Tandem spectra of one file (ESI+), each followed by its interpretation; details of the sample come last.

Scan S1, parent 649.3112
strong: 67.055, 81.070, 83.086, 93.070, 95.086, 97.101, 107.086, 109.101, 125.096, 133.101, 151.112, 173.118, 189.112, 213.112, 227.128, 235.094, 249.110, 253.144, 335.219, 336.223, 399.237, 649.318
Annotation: Small ions: 173.118 C9H17O3+, 151.112 C10H15O+, 133.101 C10H13+, 125.096 C8H13O+, 109.101 C8H13+, 107.086 C8H11+, 97.101 C7H13+, 95.086 C7H11+, 93.070 C7H9+, 83.086 C6H11+, 81.070 C6H9+, 67.055 C5H7+. Retention 296 s.

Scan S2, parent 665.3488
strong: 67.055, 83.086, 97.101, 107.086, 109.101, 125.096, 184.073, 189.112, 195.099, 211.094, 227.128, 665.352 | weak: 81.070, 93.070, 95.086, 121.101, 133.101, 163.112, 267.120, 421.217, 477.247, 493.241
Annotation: Ranked ion formulas (unconfirmed): C33H54NaO12+ (100% of fragment height). Small ions: 133.101 C10H13+, 125.096 C8H13O+, 121.101 C9H13+, 109.101 C8H13+, 107.086 C8H11+, 97.101 C7H13+, 95.086 C7H11+, 93.070 C7H9+, 83.086 C6H11+, 81.070 C6H9+, 67.055 C5H7+. Retention 295 s.

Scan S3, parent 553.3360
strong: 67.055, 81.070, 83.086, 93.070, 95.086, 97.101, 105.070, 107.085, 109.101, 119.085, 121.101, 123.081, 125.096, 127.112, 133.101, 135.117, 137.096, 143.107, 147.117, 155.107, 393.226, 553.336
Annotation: Ranked ion formulas (unconfirmed): C30H49O9+ (100% of fragment height). If C30H49O9+: peaks explained: 393.226 C22H33O6+, 155.107 C9H15O2+, 147.117 C11H15+, 143.107 C8H15O2+, 137.096 C9H13O+, 135.117 C10H15+, 133.101 C10H13+, 127.112 C8H15O+, 125.096 C8H13O+, 123.081 C8H11O+, 121.101 C9H13+, 119.085 C9H11+, 109.101 C8H13+, 107.085 C8H11+, 105.070 C8H9+, 97.101 C7H13+, 95.086 C7H11+, 93.070 C7H9+, 83.086 C6H11+, 81.070 C6H9+, 67.055 C5H7+. Retention 298 s.

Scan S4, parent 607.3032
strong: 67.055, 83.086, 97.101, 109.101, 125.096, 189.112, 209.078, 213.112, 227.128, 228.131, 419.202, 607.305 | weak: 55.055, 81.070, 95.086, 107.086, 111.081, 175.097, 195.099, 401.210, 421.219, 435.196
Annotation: Small ions: 125.096 C8H13O+, 111.081 C7H11O+, 109.101 C8H13+, 107.086 C8H11+, 97.101 C7H13+, 95.086 C7H11+, 83.086 C6H11+, 81.070 C6H9+, 67.055 C5H7+, 55.055 C4H7+. Retention 299 s.

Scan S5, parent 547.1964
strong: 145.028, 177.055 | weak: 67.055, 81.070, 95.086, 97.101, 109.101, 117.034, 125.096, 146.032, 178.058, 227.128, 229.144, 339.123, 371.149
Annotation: Best ion formula, uncertain: C31H31O9+. Confidence 0.76. Retention 299 s.
Peaks:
339.123 = C20H19O5+
177.055 = C10H9O3+
145.028 = C9H5O2+
109.101 = C8H13+
95.086 = C7H11+

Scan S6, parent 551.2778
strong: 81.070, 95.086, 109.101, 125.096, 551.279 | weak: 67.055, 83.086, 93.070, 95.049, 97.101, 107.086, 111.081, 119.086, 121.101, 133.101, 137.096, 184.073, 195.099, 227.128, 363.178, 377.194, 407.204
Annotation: Ranked ion formulas (unconfirmed): C28H43N2O7S+ (95% of fragment height). Small ions: 137.096 C9H13O+, 133.101 C10H13+, 121.101 C9H13+, 119.086 C9H11+, 111.081 C7H11O+, 109.101 C8H13+, 107.086 C8H11+, 97.101 C7H13+, 95.086 C7H11+, 95.049 C6H7O+, 93.070 C7H9+, 83.086 C6H11+, 81.070 C6H9+, 67.055 C5H7+. Retention 295 s.

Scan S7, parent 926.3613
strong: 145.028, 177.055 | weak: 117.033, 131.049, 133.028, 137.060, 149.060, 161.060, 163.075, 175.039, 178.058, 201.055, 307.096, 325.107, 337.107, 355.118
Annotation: Best ion formula, uncertain: C50H56NO16+. Confidence 0.51. Retention 292 s.
Peaks:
355.118 = C20H19O6+
325.107 = C19H17O5+
201.055 = C12H9O3+
177.055 = C10H9O3+
175.039 = C10H7O3+
145.028 = C9H5O2+
137.060 = C8H9O2+
133.028 = C8H5O2+
131.049 = C9H7O+

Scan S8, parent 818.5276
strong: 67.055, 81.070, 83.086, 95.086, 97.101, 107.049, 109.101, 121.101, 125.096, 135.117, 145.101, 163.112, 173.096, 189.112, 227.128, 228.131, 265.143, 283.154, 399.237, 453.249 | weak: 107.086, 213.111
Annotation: Small ions: 163.112 C11H15O+, 145.101 C11H13+, 135.117 C10H15+, 125.096 C8H13O+, 121.101 C9H13+, 109.101 C8H13+, 107.086 C8H11+, 107.049 C7H7O+, 97.101 C7H13+, 95.086 C7H11+, 83.086 C6H11+, 81.070 C6H9+, 67.055 C5H7+. Retention 298 s.

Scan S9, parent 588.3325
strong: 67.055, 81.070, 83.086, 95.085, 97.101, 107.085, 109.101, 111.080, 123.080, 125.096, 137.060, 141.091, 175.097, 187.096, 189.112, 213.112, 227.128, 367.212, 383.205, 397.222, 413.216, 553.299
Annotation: Small ions: 125.096 C8H13O+, 111.080 C7H11O+, 109.101 C8H13+, 107.085 C8H11+, 97.101 C7H13+, 95.085 C7H11+, 83.086 C6H11+, 81.070 C6H9+, 67.055 C5H7+. Retention 292 s.

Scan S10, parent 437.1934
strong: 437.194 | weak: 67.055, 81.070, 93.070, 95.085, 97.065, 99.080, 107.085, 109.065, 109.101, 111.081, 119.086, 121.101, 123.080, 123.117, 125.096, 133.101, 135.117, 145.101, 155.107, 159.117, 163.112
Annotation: Best ion formula, uncertain: C24H30NaO6+. Confidence 0.59. Retention 291 s.
Peaks:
437.194 = C24H30NaO6+ precursor
163.112 = C11H15O+
159.117 = C12H15+
155.107 = C9H15O2+
145.101 = C11H13+
135.117 = C10H15+
133.101 = C10H13+
125.096 = C8H13O+
123.117 = C9H15+
123.080 = C8H11O+
121.101 = C9H13+
119.086 = C9H11+
111.081 = C7H11O+
109.101 = C8H13+
109.065 = C7H9O+
107.085 = C8H11+
99.080 = C6H11O+
97.065 = C6H9O+
95.085 = C7H11+
93.070 = C7H9+
81.070 = C6H9+
67.055 = C5H7+

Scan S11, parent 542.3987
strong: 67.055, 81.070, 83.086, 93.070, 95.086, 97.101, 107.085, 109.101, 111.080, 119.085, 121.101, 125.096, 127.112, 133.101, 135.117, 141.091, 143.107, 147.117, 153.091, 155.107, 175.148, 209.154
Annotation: Ranked ion formulas (unconfirmed): C37H52NO2+ (100% of fragment height). If C37H52NO2+: assigned ions: 209.154 C13H21O2+, 175.148 C13H19+, 155.107 C9H15O2+, 153.091 C9H13O2+, 147.117 C11H15+, 143.107 C8H15O2+, 141.091 C8H13O2+, 135.117 C10H15+, 133.101 C10H13+, 127.112 C8H15O+, 125.096 C8H13O+, 121.101 C9H13+, 119.085 C9H11+, 111.080 C7H11O+, 109.101 C8H13+, 107.085 C8H11+, 97.101 C7H13+, 95.086 C7H11+, 93.070 C7H9+, 83.086 C6H11+, 81.070 C6H9+, 67.055 C5H7+. Retention 288 s.

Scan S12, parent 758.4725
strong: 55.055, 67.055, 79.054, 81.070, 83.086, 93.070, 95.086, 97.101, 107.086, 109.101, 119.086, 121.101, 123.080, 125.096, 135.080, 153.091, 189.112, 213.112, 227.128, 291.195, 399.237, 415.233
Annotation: Small ions: 123.080 C8H11O+, 121.101 C9H13+, 119.086 C9H11+, 109.101 C8H13+, 107.086 C8H11+, 97.101 C7H13+, 95.086 C7H11+, 93.070 C7H9+, 83.086 C6H11+, 81.070 C6H9+, 79.054 C6H7+, 67.055 C5H7+, 55.055 C4H7+. Retention 310 s.

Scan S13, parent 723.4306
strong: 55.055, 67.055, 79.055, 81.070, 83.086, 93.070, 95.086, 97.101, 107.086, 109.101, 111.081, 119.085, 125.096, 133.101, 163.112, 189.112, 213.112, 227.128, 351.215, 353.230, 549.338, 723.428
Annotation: Small ions: 163.112 C11H15O+, 133.101 C10H13+, 125.096 C8H13O+, 119.085 C9H11+, 111.081 C7H11O+, 109.101 C8H13+, 107.086 C8H11+, 97.101 C7H13+, 95.086 C7H11+, 93.070 C7H9+, 83.086 C6H11+, 81.070 C6H9+, 79.055 C6H7+, 67.055 C5H7+, 55.055 C4H7+. Retention 302 s.

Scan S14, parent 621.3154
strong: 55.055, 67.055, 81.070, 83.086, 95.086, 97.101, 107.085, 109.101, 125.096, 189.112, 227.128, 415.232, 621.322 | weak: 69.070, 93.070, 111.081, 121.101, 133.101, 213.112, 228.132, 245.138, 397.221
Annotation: Small ions: 133.101 C10H13+, 125.096 C8H13O+, 121.101 C9H13+, 111.081 C7H11O+, 109.101 C8H13+, 107.085 C8H11+, 97.101 C7H13+, 95.086 C7H11+, 93.070 C7H9+, 83.086 C6H11+, 81.070 C6H9+, 69.070 C5H9+, 67.055 C5H7+, 55.055 C4H7+. Retention 304 s.

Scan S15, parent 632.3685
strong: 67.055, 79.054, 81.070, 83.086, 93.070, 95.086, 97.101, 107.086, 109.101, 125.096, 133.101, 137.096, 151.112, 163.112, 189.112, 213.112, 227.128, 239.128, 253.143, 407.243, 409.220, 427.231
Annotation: Ranked ion formulas (unconfirmed): C35H55NO7P+ (96% of fragment height). Small ions: 163.112 C11H15O+, 151.112 C10H15O+, 137.096 C9H13O+, 133.101 C10H13+, 125.096 C8H13O+, 109.101 C8H13+, 107.086 C8H11+, 97.101 C7H13+, 95.086 C7H11+, 93.070 C7H9+, 83.086 C6H11+, 81.070 C6H9+, 79.054 C6H7+, 67.055 C5H7+. Retention 295 s.

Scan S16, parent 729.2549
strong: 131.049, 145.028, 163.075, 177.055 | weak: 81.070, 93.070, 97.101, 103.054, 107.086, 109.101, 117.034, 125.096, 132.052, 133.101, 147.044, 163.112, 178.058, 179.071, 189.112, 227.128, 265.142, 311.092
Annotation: Ranked ion formulas (unconfirmed): C28H45N2O20+ (100% of fragment height). Small ions: 125.096 C8H13O+. Retention 289 s.

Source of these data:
Sample origin: Mus musculus
Instrument: Q Exactive
Preparation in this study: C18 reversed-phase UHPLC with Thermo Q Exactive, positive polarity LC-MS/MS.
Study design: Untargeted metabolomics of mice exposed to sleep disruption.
Strain: C57BL/6N
Treatment: sleep disruption (group not specified)
Method: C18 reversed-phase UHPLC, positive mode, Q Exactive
Project: ONR MouseStudy
